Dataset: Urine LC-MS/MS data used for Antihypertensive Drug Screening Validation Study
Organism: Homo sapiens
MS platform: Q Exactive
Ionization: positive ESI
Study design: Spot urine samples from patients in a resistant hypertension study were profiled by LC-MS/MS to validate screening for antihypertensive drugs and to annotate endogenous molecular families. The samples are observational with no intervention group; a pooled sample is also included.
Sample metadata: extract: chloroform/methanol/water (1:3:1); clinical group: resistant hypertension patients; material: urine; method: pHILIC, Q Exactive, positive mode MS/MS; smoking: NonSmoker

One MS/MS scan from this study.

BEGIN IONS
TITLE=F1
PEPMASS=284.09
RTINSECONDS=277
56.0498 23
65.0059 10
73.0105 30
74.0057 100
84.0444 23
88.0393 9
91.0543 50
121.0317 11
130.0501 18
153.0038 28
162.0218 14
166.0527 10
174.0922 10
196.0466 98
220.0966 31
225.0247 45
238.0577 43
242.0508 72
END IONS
Small ions: 130.0501 C5H8NO3+, 91.0543 C7H7+, 88.0393 C3H6NO2+, 84.0444 C4H6NO+, 56.0498 C3H6N+. Often a marker: 91.0543 (benzyl or tropylium), 84.0444 (glutamate or glutamine fragment); isomers are possible.
